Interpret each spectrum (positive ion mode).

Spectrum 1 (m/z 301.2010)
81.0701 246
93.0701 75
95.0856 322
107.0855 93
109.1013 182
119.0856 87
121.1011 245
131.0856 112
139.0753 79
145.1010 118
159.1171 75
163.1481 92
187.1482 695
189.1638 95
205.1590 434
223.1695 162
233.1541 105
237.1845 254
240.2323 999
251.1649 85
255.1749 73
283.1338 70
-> Mass differences fit CH2O2 + H2O to 237.1845. Ion C16H29O5+, likely [M+H]+ of C16H28O5; structure open. Eluted at 9.0 min.

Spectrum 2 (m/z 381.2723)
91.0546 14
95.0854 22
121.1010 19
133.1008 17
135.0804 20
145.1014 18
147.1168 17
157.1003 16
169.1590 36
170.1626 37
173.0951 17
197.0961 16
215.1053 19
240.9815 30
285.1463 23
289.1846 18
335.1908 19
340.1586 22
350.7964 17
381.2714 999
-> Composition C19H38N2NaO4+; not identified further. Another ion of the same compound would help confirm this. Eluted at 9.1 min.

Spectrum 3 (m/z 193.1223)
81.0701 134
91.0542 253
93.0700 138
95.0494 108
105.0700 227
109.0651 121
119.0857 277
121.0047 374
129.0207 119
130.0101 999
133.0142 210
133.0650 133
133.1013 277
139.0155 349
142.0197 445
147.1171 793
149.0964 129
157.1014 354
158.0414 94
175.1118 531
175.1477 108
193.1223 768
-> Mass differences fit H2O to 175.1118, 2 H2O to 157.1014, CH2O2 to 147.1171, C2H4O2 to 133.1013. Peaks explained: 175.1118 C12H15O+, 147.1171 C11H15+. Composition C12H17O2+; not identified further. Eluted at 8.9 min.

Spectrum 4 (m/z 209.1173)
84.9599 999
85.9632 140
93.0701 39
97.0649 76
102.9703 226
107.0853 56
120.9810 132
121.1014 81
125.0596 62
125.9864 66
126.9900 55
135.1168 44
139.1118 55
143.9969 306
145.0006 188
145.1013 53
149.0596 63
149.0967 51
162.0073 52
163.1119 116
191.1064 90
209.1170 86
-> Mass differences fit CH2O2 to 163.1119. Composition C12H17O3+; not identified further. Another ion of the same compound would help confirm this. Some main peaks are unassigned, so the spectrum may be mixed. Eluted at 8.8 min.

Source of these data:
Source given for the study: environmental samples
Instrument: Q Exactive
Extract: solid phase extraction (PPL), methanol
Method: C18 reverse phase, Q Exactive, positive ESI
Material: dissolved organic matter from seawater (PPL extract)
Dataset: Lab ETNP 2017 and 2018
Repository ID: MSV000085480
